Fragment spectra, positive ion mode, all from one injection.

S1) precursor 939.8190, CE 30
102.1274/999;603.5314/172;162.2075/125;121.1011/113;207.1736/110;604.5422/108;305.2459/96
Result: Best ion formula, uncertain: C60H108NO6+. The selected precursor is its M+1 isotope peak. Observed at 20.2 min.

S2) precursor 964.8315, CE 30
102.1275/999 C6H16N+
Result: Best ion formula, uncertain: C62H110NO6+. Observed at 20.2 min.

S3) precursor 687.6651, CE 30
109.1009/999 C8H13+;95.0853/938 C7H11+;97.1009/803 C7H13+;83.0855/685 C6H11+;81.0698/643 C6H9+;123.1165/535 C9H15+;111.1165/478 C8H15+;137.1318/296 C10H17+;263.2365/269 C18H31O+;151.1485/181 C11H19+;245.2284/177;121.1014/171 C9H13+;85.1012/170 C6H13+;133.0860/143;133.1006/140 C10H13+;107.0856/136 C8H11+;125.1327/124 C9H17+;89.0593/120;163.1479/120 C12H19+;147.1167/110 C11H15+;165.1638/109 C12H21+;102.1277/98;389.4152/97;161.1331/96 C12H17+;119.0856/87 C9H11+;132.8533/78;203.1811/78;179.1796/76 C13H23+;459.0997/71;141.1262/65 C9H17O+;404.7641/63;189.1640/61 C14H21+
Result: Likely formula C46H86O3 ([M+H]+, ion C46H87O3+). Observed at 20.2 min.

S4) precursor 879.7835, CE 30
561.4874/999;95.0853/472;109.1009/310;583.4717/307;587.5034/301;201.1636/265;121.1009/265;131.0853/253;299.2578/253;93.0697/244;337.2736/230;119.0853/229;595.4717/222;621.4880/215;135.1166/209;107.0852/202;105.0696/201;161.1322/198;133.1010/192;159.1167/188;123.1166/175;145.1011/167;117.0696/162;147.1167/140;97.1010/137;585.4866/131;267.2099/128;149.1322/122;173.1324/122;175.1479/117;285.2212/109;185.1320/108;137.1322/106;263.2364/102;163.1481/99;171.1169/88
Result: Best ion formula, uncertain: C54H104NO7+. The selected precursor is its M+1 isotope peak. Observed at 20.2 min.

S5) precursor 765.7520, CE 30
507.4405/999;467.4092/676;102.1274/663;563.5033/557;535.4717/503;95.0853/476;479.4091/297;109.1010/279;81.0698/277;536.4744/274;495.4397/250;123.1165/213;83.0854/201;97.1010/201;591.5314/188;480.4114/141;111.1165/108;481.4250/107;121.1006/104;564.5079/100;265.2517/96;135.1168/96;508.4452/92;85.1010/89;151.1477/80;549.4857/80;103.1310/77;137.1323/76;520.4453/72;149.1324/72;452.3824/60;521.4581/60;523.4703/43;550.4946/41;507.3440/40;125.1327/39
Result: Fragments with one fitting formula: 151.1477 C11H19+, 149.1324 C11H17+, 137.1323 C10H17+, 135.1168 C10H15+, 123.1165 C9H15+, 121.1006 C9H13+, 111.1165 C8H15+, 109.1010 C8H13+, 102.1274 C6H16N+, 97.1010 C7H13+, 95.0853 C7H11+, 85.1010 C6H13+, 83.0854 C6H11+, 81.0698 C6H9+. The spectrum may be mixed. Observed at 20.2 min.

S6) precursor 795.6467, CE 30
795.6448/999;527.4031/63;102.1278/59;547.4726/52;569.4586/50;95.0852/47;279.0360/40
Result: Best ion formula, uncertain: C49H88NaO6+. The spectrum may be mixed. Observed at 20.2 min.

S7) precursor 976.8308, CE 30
102.1274/999;691.1367/85;373.3827/79 C27H49+;369.1057/77
Result: Best ion formula, uncertain: C63H110NO6+. Observed at 20.2 min.

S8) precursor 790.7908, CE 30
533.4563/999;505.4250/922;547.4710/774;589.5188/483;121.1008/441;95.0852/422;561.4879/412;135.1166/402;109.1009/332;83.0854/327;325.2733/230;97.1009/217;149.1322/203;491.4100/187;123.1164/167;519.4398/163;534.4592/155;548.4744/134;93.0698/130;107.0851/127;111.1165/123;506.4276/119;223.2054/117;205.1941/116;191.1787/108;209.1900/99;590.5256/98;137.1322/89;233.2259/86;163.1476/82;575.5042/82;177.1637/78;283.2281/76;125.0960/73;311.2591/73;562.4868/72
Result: Fragments with one fitting formula: 163.1476 C12H19+, 149.1322 C11H17+, 137.1322 C10H17+, 135.1166 C10H15+, 125.0960 C8H13O+, 123.1164 C9H15+, 121.1008 C9H13+, 111.1165 C8H15+, 109.1009 C8H13+, 107.0851 C8H11+, 97.1009 C7H13+, 95.0852 C7H11+, 93.0698 C7H9+, 83.0854 C6H11+. The spectrum may be mixed. Observed at 20.2 min.

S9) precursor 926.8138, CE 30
102.1274/999;285.2224/374;589.5197/361;109.1014/317 C8H13+;121.1009/260 C9H13+;184.0739/259;201.1636/252 C15H21+;287.2365/247 C20H31O+;590.5212/244;145.1017/230 C11H13+;135.1167/224 C10H15+;267.2115/217;131.0856/212 C10H11+;149.1328/211 C11H17+;339.2889/209 C21H39O3+;625.5156/208;133.1016/204 C10H13+;175.1483/193 C13H19+;173.1329/173 C13H17+;103.1309/164;159.1169/162 C12H15+;187.1476/159 C14H19+;161.1320/155 C12H17+;119.0862/144 C9H11+;117.0697/138 C9H9+;107.0854/126 C8H11+;361.2708/119;623.5082/118;337.2734/115 C21H37O3+;123.1170/115 C9H15+;171.1184/107;630.5303/99;257.2232/99;563.9290/91
Result: Best ion formula, uncertain: C59H108NO6+. This scan alone may not settle the call. Observed at 20.2 min.

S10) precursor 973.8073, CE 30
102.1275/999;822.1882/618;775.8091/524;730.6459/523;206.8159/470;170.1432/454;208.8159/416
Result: The ion is C63H106NO6+. The selected precursor is its M+1 isotope peak. Observed at 20.3 min.

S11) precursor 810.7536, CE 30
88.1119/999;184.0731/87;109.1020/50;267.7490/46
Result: Best ion formula, uncertain: C50H100NO6+. Observed at 20.3 min.

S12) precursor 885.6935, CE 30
885.6893/999 precursor;95.0852/78 C7H11+;583.4717/63 C38H63O4+;605.4545/59;643.9965/46;308.3380/45;121.1012/40 C9H13+;304.3117/37;511.2580/36;128.9077/34
Result: Likely formula C56H94O6 ([M+Na]+, ion C56H94NaO6+). Likely class: Glycerolipids. This scan alone may not settle the call. Observed at 20.3 min.

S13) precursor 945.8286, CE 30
626.5219/999;119.0853/519 C9H11+;625.5186/506 C41H69O4+;201.1637/493 C15H21+;131.0853/457 C10H11+;121.1009/433 C9H13+;133.1010/394 C10H13+;109.1009/378 C8H13+;105.0695/364 C8H9+;145.1010/362 C11H13+;117.0697/359 C9H9+;107.0853/350 C8H11+;159.1167/318 C12H15+;135.1166/303 C10H15+;161.1324/283 C12H17+;339.2891/269 C21H39O3+;624.5062/240;173.1322/228 C13H17+;646.4900/212;147.1166/190 C11H15+;185.1322/171 C14H17+;202.1671/167;340.2922/163;175.1480/163 C13H19+;171.1167/151 C13H15+;187.1483/145 C14H19+;129.0694/140 C10H9+;157.1011/135 C12H13+;267.2111/132 C20H27+;143.0853/129 C11H11+;149.1322/129 C11H17+;123.1163/120 C9H15+;623.5044/117;361.2739/113 C23H37O3+;287.2366/104 C20H31O+;265.2524/103 C18H33O+
Result: Best ion formula, uncertain: C63H109O5+. The spectrum may be mixed. Observed at 20.3 min.

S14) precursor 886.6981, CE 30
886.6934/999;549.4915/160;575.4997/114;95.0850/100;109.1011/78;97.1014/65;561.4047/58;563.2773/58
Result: The ion is C56H94NaO6+. The selected precursor is its M+1 isotope peak. The spectrum may be mixed. Observed at 20.3 min.

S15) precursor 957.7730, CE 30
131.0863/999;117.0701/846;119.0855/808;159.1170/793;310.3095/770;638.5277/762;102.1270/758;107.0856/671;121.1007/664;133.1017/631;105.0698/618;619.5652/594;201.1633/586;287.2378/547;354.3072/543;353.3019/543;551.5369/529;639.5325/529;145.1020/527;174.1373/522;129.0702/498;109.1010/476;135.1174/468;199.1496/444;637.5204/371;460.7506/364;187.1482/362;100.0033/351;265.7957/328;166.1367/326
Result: The ion is C62H102NO6+. Likely class: Glycerolipids. The selected precursor is its M+1 isotope peak. Observed at 20.3 min.

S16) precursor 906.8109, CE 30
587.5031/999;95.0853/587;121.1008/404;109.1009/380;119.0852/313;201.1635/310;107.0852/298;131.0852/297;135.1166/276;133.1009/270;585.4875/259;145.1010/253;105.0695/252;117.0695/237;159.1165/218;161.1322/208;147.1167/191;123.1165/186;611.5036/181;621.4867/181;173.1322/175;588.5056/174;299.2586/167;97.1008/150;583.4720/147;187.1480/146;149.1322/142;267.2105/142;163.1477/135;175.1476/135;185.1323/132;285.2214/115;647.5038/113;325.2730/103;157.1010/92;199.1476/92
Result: Fragments with one fitting formula: 173.1322 C13H17+, 163.1477 C12H19+, 161.1322 C12H17+, 159.1165 C12H15+, 157.1010 C12H13+, 149.1322 C11H17+, 147.1167 C11H15+, 145.1010 C11H13+, 135.1166 C10H15+, 133.1009 C10H13+, 131.0852 C10H11+, 123.1165 C9H15+, 121.1008 C9H13+, 119.0852 C9H11+, 117.0695 C9H9+, 109.1009 C8H13+, 107.0852 C8H11+, 105.0695 C8H9+, 97.1008 C7H13+, 95.0853 C7H11+. The spectrum may be mixed. Observed at 20.3 min.

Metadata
Source: Caenorhabditis elegans
MS platform: Thermo Orbitrap ID-X Tribrid
Genotype: wild type
Medium: NGM plates with OP50, 51 mM NaCl
Time: day 1 adult
Method: positive mode lipidomics, C18
Material: whole worms (day 1 adults)
Run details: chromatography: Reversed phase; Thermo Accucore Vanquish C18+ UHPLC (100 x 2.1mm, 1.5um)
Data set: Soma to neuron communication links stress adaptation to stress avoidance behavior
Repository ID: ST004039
